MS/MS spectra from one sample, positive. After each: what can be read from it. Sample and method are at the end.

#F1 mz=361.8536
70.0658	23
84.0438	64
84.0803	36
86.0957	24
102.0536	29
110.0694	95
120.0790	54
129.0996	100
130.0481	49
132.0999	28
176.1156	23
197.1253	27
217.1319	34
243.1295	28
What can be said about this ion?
Low-mass fragments fit 84.0803 C5H10N+. Possible markers: 84.0803 (lysine or pipecolate immonium). No confident formula. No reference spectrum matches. tR 162 s.

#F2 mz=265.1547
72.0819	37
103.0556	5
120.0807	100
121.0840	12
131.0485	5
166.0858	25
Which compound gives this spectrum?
Likely formula C14H20N2O3 ([M+H]+, ion C14H21N2O3+). Likely class: Carboxylic acids and derivatives. tR 121 s.
Peak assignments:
  m/z 166.0858 C9H12NO2+ (loss of C5H9NO)
  m/z 131.0485 C9H7O+
Candidates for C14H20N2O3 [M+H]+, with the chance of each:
  Valylphenylalanine, CC(C)C(N)C(=O)NC(Cc1ccccc1)C(=O)O (10%)
  other (90%)

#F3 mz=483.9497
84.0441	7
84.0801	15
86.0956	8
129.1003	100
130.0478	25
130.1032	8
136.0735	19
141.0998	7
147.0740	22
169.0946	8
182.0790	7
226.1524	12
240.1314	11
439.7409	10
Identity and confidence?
Low-mass fragments fit 84.0441 C4H6NO+. No confident formula. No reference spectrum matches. tR 183 s.

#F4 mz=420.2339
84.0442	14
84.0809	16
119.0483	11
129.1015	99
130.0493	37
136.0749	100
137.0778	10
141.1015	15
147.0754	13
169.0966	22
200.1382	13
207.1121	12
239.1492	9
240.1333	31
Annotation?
Low-mass fragments fit 169.0966 C8H13N2O2+, 130.0493 C5H8NO3+, 84.0809 C5H10N+, 84.0442 C4H6NO+. Possible markers: 84.0809 (lysine or pipecolate immonium). No confident formula. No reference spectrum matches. tR 142 s.

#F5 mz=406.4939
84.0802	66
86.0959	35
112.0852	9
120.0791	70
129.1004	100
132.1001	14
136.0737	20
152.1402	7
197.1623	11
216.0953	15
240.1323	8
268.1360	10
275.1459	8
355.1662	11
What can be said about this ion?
Low-mass fragments fit 86.0959 C5H12N+, 84.0802 C5H10N+. Possible markers: 86.0959 (leucine or isoleucine immonium), 84.0802 (lysine or pipecolate immonium). No confident formula. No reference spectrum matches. tR 176 s.

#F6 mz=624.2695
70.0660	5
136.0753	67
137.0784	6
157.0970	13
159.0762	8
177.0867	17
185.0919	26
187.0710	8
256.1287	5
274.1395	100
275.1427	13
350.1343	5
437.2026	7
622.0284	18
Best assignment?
Low-mass fragments fit 159.0762 C6H11N2O3+, 157.0970 C7H13N2O2+, 136.0753 C8H10NO+. Possible markers: 136.0753 (tyrosine immonium). Ranked ion formulas (unconfirmed): C28H42N5O9S+ (84% of fragment height). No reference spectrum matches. tR 134 s.

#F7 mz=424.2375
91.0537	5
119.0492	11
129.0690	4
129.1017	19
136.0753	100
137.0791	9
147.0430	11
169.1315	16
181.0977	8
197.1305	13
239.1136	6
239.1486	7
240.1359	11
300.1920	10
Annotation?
Low-mass fragments fit 136.0753 C8H10NO+. Possible markers: 136.0753 (tyrosine immonium). No confident formula. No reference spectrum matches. tR 124 s.

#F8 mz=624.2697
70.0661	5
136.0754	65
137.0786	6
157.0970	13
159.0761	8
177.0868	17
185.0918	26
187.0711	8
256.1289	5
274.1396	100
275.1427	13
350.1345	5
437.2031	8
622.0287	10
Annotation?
Low-mass fragments fit 159.0761 C6H11N2O3+, 157.0970 C7H13N2O2+, 136.0754 C8H10NO+. Possible markers: 136.0754 (tyrosine immonium). Ranked ion formulas (unconfirmed): C28H42N5O9S+ (88% of fragment height). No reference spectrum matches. tR 135 s.

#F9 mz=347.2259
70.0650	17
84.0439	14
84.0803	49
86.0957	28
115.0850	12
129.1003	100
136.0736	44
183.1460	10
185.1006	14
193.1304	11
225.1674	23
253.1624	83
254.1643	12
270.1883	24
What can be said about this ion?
Low-mass fragments fit 84.0803 C5H10N+, 84.0439 C4H6NO+, 70.0650 C4H8N+. Possible markers: 84.0803 (lysine or pipecolate immonium), 70.0650 (proline immonium). No confident formula. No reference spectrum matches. tR 181 s.

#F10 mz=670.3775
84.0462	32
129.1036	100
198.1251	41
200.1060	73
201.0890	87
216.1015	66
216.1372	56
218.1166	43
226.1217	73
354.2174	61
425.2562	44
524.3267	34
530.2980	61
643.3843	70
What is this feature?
Ion formula probably C34H56NO12+. The call may need more than this one scan. tR 199 s.

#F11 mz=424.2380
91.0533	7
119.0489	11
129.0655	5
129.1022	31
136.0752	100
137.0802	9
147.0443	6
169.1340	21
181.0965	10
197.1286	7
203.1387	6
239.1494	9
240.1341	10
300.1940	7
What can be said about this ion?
Low-mass fragments fit 136.0752 C8H10NO+, 129.0655 C5H9N2O2+. Possible markers: 136.0752 (tyrosine immonium). Ranked ion formulas (unconfirmed): C20H34N5O3S+ (71% of fragment height). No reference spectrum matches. tR 123 s.

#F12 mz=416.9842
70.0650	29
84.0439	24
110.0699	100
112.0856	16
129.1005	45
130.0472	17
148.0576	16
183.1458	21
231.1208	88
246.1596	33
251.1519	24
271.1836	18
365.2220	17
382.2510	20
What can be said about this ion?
Low-mass fragments fit 84.0439 C4H6NO+, 70.0650 C4H8N+. Possible markers: 84.0439 (glutamate or glutamine fragment), 70.0650 (proline immonium). No confident formula. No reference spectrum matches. tR 161 s.

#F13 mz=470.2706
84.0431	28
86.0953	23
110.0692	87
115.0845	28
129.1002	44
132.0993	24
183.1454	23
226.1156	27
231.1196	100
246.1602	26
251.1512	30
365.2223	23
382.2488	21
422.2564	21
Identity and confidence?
No confident formula. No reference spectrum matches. tR 170 s.

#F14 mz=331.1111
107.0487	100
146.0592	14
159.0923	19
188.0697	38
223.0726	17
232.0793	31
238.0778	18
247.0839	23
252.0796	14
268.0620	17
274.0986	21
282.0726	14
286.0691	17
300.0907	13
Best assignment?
Likely formula C17H18N2O3S ([M+H]+, ion C17H19N2O3S+). A better scan would help confirm this. tR 131 s.
Peak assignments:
  m/z 238.0778 C11H14N2O2S+•
  m/z 232.0793 C13H14NOS+ (loss of C4H5NO2)
  m/z 188.0697 C11H10NO2+
  m/z 159.0923 C10H11N2+
  m/z 146.0592 C9H8NO+
  m/z 107.0487 C7H7O+

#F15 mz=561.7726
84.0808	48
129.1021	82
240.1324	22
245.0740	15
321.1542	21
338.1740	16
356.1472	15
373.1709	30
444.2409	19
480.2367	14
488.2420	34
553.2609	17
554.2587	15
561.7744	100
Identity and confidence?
Low-mass fragments fit 84.0808 C5H10N+. Possible markers: 84.0808 (lysine or pipecolate immonium). No confident formula. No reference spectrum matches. tR 140 s.

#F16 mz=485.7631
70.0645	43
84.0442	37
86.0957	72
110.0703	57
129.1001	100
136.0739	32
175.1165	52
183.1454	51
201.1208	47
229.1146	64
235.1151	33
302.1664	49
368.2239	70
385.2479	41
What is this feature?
Low-mass fragments fit 84.0442 C4H6NO+. Possible markers: 84.0442 (glutamate or glutamine fragment). No confident formula. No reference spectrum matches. tR 163 s.

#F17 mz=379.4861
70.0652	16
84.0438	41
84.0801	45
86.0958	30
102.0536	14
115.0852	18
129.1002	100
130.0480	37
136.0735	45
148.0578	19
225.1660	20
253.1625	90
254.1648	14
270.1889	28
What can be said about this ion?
Low-mass fragments fit 84.0438 C4H6NO+, 70.0652 C4H8N+. Possible markers: 84.0438 (glutamate or glutamine fragment), 70.0652 (proline immonium). No confident formula. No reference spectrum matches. tR 179 s.

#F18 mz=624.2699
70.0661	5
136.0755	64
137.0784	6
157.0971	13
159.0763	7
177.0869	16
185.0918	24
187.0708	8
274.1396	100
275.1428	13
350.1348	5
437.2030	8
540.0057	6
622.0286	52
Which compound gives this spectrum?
Low-mass fragments fit 159.0763 C6H11N2O3+, 157.0971 C7H13N2O2+, 136.0755 C8H10NO+. Possible markers: 136.0755 (tyrosine immonium). No confident formula. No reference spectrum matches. tR 132 s.

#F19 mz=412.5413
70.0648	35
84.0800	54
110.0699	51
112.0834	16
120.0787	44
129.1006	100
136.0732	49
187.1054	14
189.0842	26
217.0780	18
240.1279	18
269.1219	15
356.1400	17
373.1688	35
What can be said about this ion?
Low-mass fragments fit 70.0648 C4H8N+. Possible markers: 70.0648 (proline immonium). No confident formula. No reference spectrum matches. tR 175 s.

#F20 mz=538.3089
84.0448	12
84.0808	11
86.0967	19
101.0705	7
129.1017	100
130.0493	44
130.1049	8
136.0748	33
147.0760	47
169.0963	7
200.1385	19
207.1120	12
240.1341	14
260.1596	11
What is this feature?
Low-mass fragments fit 147.0760 C5H11N2O3+, 130.0493 C5H8NO3+, 101.0705 C4H9N2O+, 86.0967 C5H12N+, 84.0808 C5H10N+, 84.0448 C4H6NO+. Possible markers: 86.0967 (leucine or isoleucine immonium). No confident formula. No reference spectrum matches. tR 191 s.

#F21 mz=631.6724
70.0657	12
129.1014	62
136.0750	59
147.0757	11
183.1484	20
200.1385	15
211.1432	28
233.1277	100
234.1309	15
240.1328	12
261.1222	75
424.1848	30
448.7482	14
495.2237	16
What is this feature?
No confident formula. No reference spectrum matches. tR 191 s.

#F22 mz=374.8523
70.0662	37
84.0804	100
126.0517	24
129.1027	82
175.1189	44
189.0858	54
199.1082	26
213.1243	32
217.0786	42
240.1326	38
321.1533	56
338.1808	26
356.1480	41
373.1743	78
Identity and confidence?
Low-mass fragments fit 84.0804 C5H10N+. Possible markers: 84.0804 (lysine or pipecolate immonium). No confident formula. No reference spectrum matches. tR 138 s.

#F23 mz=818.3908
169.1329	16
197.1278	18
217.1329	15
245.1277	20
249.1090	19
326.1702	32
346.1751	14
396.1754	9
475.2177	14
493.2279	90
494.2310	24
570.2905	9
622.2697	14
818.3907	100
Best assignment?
Likely formula C38H55N7O13 ([M+H]+, ion C38H56N7O13+). tR 191 s.
Peak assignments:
  m/z 818.3907 C38H56N7O13+ precursor
  m/z 622.2697 C28H40N5O11+
  m/z 346.1751 C18H24N3O4+
  m/z 326.1702 C15H24N3O5+
  m/z 249.1090 C10H13N6O2+
  m/z 245.1277 C14H17N2O2+
  m/z 217.1329 C13H17N2O+
  m/z 197.1278 C10H17N2O2+
  m/z 169.1329 C9H17N2O+
Candidates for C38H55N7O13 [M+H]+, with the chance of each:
  CC(C)C(NC(=O)C1CCCN1)C(=O)NC(CCC(=O)O)C(=O)N1CCCC1C(=O)NC(Cc1ccccc1)C(=O)NC(C(=O)NC(CCC(=O)O)C(=O)O)C(C)O (in silico) (19%)
  other (81%)

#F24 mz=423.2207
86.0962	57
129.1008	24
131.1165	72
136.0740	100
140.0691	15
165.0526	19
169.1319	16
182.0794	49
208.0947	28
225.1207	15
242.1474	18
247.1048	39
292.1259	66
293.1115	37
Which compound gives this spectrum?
Low-mass fragments fit 86.0962 C5H12N+. Possible markers: 86.0962 (leucine or isoleucine immonium). No confident formula. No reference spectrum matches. tR 152 s.

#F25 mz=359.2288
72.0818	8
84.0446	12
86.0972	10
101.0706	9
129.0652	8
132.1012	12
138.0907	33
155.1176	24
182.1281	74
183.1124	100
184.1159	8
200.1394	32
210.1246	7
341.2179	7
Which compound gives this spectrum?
Tentatively Gln-Val-Leu, CC(C)CC(NC(=O)C(NC(=O)C(N)CCC(N)=O)C(C)C)C(=O)O or a related isomer (C16H30N4O5, [M+H]+). tR 136 s.
Peak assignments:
  m/z 341.2179 C16H29N4O4+ (loss of H2O)
  m/z 200.1394 C9H18N3O2+
  m/z 183.1124 C9H15N2O2+
  m/z 182.1281 C9H16N3O+
  m/z 155.1176 C8H15N2O+
  m/z 138.0907 C8H12NO+
  m/z 132.1012 C6H14NO2+
  m/z 129.0652 C5H9N2O2+
  m/z 101.0706 C4H9N2O+
  m/z 86.0972 C5H12N+
  m/z 84.0446 C4H6NO+
Candidates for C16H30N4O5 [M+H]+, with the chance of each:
  Gln-Val-Leu, CC(C)CC(NC(=O)C(NC(=O)C(N)CCC(N)=O)C(C)C)C(=O)O (37%)
  Gln-Val-Ile, CCC(C)C(NC(=O)C(NC(=O)C(N)CCC(N)=O)C(C)C)C(=O)O (11%)
  other (52%)

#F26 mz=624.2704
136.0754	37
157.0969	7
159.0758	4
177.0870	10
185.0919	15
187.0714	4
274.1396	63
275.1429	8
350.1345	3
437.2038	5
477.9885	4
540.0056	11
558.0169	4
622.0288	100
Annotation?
Low-mass fragments fit 157.0969 C7H13N2O2+, 136.0754 C8H10NO+. Possible markers: 136.0754 (tyrosine immonium). No confident formula. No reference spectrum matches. tR 131 s.

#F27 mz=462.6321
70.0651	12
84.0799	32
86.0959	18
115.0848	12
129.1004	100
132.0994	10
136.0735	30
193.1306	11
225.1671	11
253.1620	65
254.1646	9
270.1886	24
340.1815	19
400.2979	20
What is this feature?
Low-mass fragments fit 86.0959 C5H12N+, 70.0651 C4H8N+. Possible markers: 86.0959 (leucine or isoleucine immonium). No confident formula. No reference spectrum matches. tR 182 s.

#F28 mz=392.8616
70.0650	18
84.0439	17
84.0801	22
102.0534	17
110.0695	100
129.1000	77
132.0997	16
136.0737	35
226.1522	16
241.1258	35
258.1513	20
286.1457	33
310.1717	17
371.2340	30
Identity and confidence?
Low-mass fragments fit 84.0439 C4H6NO+, 70.0650 C4H8N+. Possible markers: 84.0439 (glutamate or glutamine fragment), 70.0650 (proline immonium). No confident formula. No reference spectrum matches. tR 173 s.

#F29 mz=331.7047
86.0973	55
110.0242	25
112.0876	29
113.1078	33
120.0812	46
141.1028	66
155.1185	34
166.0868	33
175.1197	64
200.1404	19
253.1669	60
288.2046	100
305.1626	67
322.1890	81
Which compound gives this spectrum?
No confident formula. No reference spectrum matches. tR 205 s.

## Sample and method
Source: Mus musculus
Instrument: impact
Method: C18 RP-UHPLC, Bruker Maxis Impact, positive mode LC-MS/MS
